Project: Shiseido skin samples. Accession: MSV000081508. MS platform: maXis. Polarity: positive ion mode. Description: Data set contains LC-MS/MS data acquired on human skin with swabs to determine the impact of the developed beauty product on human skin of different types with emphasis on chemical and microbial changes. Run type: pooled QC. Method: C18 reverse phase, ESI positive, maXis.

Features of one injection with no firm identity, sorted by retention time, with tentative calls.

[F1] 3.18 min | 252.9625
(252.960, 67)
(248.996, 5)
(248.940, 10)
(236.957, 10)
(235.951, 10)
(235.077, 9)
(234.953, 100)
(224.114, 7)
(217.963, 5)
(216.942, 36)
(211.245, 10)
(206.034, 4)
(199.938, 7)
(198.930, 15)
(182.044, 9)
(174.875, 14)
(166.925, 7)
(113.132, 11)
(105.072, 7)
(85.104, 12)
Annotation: Likely inorganic or metal-containing ion.

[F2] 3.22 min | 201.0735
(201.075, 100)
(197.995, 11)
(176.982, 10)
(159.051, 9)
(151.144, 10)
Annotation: Likely inorganic or metal-containing ion. A better scan would help confirm this.

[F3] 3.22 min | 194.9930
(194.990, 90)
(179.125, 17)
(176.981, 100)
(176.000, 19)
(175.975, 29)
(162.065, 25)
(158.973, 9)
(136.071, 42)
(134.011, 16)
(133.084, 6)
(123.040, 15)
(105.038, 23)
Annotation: Likely inorganic or metal-containing ion. A better scan would help confirm this.

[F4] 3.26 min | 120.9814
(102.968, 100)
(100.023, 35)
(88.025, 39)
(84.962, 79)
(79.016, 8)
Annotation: Likely inorganic or metal-containing ion. A better scan would help confirm this.

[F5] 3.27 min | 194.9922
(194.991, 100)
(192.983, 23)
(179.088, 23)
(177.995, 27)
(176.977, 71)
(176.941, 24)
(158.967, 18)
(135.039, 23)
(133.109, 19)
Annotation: Tentative composition C6H4NaO6+. A better scan would help confirm this. Some main peaks are unassigned, so the spectrum may be mixed.

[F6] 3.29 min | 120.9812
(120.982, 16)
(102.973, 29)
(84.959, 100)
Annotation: Likely inorganic or metal-containing ion. A better scan would help confirm this.

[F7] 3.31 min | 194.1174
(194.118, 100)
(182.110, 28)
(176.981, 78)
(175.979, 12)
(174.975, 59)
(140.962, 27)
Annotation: Tentative composition C11H16NO2+. Some main peaks are unassigned, so the spectrum may be mixed.

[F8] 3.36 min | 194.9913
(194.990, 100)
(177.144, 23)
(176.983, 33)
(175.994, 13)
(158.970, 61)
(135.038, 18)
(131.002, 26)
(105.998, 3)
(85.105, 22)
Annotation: Likely inorganic or metal-containing ion. A better scan would help confirm this.

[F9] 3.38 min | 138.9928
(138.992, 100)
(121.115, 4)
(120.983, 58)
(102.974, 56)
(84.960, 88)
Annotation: Probably not a sample metabolite as such: calcium adduct ion, CaCH7O5+.

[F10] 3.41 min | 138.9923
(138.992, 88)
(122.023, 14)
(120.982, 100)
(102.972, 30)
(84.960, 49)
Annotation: Probably not a sample metabolite as such: calcium adduct ion, CaCH7O5+.

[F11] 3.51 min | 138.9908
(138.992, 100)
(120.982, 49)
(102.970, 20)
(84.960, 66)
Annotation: Probably not a sample metabolite as such: calcium adduct ion, CaCH7O5+.

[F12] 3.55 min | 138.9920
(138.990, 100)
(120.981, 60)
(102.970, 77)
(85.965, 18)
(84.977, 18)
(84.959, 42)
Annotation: Probably not a sample metabolite as such: calcium adduct ion, CaCH7O5+.

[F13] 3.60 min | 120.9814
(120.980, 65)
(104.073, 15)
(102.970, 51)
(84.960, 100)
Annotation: Likely inorganic or metal-containing ion.

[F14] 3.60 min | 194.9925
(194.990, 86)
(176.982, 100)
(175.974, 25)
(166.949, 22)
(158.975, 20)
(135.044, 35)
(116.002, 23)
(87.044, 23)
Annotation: Likely inorganic or metal-containing ion.

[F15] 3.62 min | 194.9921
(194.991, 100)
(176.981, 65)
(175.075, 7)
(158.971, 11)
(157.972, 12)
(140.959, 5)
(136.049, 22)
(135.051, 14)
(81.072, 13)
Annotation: Tentative composition C6H4NaO6+. A better scan would help confirm this.

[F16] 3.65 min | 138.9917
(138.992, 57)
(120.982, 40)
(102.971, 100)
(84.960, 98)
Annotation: Probably not a sample metabolite as such: calcium adduct ion, CaCH7O5+.

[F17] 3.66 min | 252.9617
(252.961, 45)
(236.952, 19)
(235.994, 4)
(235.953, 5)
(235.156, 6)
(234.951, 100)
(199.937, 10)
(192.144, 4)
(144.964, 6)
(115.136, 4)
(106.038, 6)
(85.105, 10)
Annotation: Likely inorganic or metal-containing ion. A better scan would help confirm this.

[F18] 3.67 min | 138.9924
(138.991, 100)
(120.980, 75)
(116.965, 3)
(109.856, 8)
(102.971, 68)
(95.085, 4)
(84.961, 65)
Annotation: Probably not a sample metabolite as such: calcium adduct ion, CaCH7O5+.

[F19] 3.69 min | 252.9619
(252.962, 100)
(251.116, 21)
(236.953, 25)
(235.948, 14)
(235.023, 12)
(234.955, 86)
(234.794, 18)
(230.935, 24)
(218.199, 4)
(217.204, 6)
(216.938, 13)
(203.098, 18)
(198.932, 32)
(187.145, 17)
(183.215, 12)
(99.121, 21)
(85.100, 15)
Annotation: Likely inorganic or metal-containing ion. A better scan would help confirm this.

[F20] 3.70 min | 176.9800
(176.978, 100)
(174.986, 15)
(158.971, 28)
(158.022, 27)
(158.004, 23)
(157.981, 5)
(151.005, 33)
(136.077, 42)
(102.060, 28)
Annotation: Tentative composition C6H2NaO5+. This ion alone may not settle the call. Some main peaks are unassigned, so the spectrum may be mixed.

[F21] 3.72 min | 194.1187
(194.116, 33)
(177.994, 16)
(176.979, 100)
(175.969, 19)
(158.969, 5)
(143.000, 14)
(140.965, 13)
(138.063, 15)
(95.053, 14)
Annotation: Tentative composition C11H16NO2+. A better scan would help confirm this. Some main peaks are unassigned, so the spectrum may be mixed.

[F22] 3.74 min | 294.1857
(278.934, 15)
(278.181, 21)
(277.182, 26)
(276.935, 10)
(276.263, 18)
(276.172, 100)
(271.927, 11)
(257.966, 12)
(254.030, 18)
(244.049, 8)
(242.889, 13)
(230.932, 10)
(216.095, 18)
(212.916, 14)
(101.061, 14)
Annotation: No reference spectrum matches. Ranked ion formulas (unconfirmed): C20H24NO+ (30% of fragment height). The first would be C20H23NO as [M+H]+.
